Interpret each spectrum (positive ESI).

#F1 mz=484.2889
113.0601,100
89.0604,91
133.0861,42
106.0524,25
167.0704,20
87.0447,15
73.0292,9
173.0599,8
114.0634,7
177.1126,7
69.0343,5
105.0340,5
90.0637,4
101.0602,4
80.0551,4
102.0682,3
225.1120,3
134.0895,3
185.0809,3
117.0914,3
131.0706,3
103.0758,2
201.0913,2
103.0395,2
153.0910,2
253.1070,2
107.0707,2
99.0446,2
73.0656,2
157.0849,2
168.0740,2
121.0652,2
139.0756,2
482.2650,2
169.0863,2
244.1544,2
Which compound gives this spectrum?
By mass alone: 113.0601 C6H9O2+, 89.0604 C4H9O2+, 87.0447 C4H7O2+, 73.0292 C3H5O2+. Often a marker: 89.0604 (polyethylene glycol unit); isomers are possible. RT = 9.2 min

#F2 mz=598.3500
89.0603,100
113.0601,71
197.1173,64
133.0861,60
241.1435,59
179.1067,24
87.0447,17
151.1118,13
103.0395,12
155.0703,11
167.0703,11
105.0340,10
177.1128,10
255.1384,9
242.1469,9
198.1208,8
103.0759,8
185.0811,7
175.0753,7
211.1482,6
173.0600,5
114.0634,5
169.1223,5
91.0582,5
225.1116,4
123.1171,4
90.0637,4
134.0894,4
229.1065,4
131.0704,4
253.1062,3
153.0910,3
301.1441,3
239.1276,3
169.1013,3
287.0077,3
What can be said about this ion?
By mass alone: 113.0601 C6H9O2+, 103.0759 C5H11O2+, 103.0395 C4H7O3+, 89.0603 C4H9O2+, 87.0447 C4H7O2+. Often a marker: 89.0603 (polyethylene glycol unit); isomers are possible. RT = 9.2 min

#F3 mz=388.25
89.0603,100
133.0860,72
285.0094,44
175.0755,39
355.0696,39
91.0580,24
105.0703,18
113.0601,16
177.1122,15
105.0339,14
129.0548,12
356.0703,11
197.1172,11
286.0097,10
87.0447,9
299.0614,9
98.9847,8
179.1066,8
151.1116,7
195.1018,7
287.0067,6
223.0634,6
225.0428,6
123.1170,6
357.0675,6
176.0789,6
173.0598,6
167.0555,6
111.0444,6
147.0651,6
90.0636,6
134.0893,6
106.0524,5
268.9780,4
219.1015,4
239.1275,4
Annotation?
Probably not a sample metabolite as such: magnesium adduct ion, MgC14H37N4O5Na+. RT = 9.2 min

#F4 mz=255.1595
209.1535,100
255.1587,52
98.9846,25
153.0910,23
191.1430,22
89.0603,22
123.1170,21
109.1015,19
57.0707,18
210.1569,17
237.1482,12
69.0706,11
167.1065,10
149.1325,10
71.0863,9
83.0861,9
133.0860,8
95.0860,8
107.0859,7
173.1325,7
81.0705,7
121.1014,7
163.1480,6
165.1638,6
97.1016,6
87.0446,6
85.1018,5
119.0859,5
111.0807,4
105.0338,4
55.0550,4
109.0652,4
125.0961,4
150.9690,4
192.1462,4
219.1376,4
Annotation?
By mass alone: 123.1170 C9H15+, 121.1014 C9H13+, 109.1015 C8H13+, 107.0859 C8H11+, 97.1016 C7H13+, 95.0860 C7H11+, 89.0603 C4H9O2+, 87.0446 C4H7O2+, 83.0861 C6H11+, 81.0705 C6H9+, 71.0863 C5H11+, 69.0706 C5H9+, 57.0707 C4H9+. Often a marker: 89.0603 (polyethylene glycol unit); isomers are possible. RT = 9.2 min

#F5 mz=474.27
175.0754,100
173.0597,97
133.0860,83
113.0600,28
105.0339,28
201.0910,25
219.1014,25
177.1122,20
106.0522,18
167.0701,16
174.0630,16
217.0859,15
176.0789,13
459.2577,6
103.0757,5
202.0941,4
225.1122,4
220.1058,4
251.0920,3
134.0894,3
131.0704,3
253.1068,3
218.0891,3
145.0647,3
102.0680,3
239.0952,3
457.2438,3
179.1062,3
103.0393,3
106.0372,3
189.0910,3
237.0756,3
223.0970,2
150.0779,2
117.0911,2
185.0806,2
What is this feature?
By mass alone: 113.0600 C6H9O2+, 103.0757 C5H11O2+. RT = 9.2 min

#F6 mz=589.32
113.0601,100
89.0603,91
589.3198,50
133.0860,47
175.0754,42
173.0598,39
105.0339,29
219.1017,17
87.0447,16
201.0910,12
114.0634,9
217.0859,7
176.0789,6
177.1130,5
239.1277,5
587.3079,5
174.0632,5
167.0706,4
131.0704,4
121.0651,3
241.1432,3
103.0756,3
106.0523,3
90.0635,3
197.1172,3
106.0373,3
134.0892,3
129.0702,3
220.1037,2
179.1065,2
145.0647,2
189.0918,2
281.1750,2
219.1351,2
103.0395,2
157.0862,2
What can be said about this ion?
By mass alone: 113.0601 C6H9O2+, 89.0603 C4H9O2+, 87.0447 C4H7O2+. Often a marker: 89.0603 (polyethylene glycol unit); isomers are possible. RT = 9.2 min

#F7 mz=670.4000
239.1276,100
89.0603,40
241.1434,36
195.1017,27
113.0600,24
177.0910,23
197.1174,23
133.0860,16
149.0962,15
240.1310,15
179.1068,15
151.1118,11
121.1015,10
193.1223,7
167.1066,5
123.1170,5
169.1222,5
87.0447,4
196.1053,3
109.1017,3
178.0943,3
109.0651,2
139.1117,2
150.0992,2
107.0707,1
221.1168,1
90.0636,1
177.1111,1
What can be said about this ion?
By mass alone: 121.1015 C9H13+, 113.0600 C6H9O2+, 89.0603 C4H9O2+. Often a marker: 89.0603 (polyethylene glycol unit); isomers are possible. RT = 9.2 min

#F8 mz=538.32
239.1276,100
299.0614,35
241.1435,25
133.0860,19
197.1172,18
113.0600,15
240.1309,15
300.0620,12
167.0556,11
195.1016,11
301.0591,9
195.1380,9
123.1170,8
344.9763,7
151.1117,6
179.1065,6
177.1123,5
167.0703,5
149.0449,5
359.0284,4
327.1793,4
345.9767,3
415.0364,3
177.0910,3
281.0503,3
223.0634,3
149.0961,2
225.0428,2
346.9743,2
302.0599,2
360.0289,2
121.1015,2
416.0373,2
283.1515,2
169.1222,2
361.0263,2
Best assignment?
By mass alone: 123.1170 C9H15+, 113.0600 C6H9O2+. RT = 9.2 min

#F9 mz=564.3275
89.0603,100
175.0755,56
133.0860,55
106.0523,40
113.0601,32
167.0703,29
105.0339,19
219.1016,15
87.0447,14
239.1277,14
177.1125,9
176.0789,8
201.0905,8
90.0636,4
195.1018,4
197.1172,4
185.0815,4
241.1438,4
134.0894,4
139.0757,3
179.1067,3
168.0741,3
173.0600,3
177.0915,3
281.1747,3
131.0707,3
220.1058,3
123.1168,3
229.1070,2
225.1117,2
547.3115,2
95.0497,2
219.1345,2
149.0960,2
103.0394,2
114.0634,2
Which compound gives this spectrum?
By mass alone: 113.0601 C6H9O2+, 89.0603 C4H9O2+, 87.0447 C4H7O2+. Often a marker: 89.0603 (polyethylene glycol unit); isomers are possible. RT = 9.2 min

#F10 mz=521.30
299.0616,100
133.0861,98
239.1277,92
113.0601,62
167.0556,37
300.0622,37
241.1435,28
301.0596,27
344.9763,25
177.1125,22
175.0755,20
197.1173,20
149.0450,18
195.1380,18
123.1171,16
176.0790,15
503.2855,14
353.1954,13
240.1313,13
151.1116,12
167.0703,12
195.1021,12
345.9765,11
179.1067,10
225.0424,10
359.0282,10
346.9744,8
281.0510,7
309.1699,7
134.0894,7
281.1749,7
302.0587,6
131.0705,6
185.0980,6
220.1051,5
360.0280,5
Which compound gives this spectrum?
By mass alone: 123.1171 C9H15+, 113.0601 C6H9O2+. RT = 9.2 min

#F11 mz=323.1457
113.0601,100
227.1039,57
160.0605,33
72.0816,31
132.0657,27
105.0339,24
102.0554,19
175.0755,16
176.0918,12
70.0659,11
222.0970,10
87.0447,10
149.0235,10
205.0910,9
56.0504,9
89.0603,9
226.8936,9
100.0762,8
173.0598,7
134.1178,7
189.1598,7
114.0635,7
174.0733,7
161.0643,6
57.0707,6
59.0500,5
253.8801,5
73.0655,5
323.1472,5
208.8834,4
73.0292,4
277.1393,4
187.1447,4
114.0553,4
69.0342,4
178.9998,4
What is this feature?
By mass alone: 134.1178 C6H16NO2+, 132.0657 C5H10NO3+, 113.0601 C6H9O2+, 102.0554 C4H8NO2+, 100.0762 C5H10NO+, 89.0603 C4H9O2+, 87.0447 C4H7O2+, 73.0655 C4H9O+, 72.0816 C4H10N+, 70.0659 C4H8N+, 59.0500 C3H7O+, 57.0707 C4H9+, 56.0504 C3H6N+. RT = 9.2 min

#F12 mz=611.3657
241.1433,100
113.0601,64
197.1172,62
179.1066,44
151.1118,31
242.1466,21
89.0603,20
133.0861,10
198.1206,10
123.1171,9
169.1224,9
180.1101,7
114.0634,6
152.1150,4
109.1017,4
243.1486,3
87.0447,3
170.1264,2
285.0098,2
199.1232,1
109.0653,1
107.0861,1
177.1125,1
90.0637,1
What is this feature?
By mass alone: 123.1171 C9H15+, 113.0601 C6H9O2+, 89.0603 C4H9O2+. Often a marker: 89.0603 (polyethylene glycol unit); isomers are possible. RT = 9.3 min

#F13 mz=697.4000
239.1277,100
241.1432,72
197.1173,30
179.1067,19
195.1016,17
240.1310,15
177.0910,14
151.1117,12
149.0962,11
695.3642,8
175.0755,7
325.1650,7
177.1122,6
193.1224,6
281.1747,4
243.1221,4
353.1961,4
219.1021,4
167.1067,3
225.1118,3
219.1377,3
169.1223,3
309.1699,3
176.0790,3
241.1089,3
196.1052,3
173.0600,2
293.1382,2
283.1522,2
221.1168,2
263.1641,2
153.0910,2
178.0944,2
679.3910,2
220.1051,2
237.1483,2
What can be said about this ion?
No annotation. RT = 9.3 min

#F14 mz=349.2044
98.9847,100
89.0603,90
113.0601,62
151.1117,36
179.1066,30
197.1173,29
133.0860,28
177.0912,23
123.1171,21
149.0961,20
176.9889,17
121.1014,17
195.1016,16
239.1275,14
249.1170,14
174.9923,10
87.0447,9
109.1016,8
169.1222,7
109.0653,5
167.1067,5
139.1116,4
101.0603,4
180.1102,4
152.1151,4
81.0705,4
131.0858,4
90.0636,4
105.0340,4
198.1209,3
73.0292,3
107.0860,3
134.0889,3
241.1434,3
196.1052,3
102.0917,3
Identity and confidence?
By mass alone: 123.1171 C9H15+, 121.1014 C9H13+, 113.0601 C6H9O2+, 109.1016 C8H13+, 109.0653 C7H9O+, 89.0603 C4H9O2+, 87.0447 C4H7O2+. Often a marker: 89.0603 (polyethylene glycol unit); isomers are possible. RT = 9.3 min

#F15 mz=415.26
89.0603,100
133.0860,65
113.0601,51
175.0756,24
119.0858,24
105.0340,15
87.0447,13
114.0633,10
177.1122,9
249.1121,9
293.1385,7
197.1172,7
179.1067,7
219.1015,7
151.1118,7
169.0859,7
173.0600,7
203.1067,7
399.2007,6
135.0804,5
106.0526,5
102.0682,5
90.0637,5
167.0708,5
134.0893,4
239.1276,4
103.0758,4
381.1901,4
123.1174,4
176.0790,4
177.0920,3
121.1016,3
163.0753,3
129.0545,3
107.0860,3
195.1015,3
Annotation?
By mass alone: 119.0858 C9H11+, 113.0601 C6H9O2+, 89.0603 C4H9O2+, 87.0447 C4H7O2+. Often a marker: 89.0603 (polyethylene glycol unit); isomers are possible. RT = 9.3 min

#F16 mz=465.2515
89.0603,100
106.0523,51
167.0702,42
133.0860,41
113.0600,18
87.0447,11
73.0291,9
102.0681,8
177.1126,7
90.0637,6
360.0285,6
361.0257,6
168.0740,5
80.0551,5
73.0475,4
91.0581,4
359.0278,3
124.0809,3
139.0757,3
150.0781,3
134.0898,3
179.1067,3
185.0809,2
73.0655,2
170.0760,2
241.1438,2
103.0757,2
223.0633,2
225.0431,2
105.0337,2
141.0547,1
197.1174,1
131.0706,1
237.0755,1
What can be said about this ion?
By mass alone: 113.0600 C6H9O2+, 89.0603 C4H9O2+, 87.0447 C4H7O2+, 73.0291 C3H5O2+. Often a marker: 89.0603 (polyethylene glycol unit); isomers are possible. RT = 9.3 min

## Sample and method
Species: Theonella swinhoei
MS platform: Q Exactive
Preparation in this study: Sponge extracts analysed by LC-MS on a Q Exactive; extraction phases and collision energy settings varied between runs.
Title: Theonella swinhoei (white chemotype)
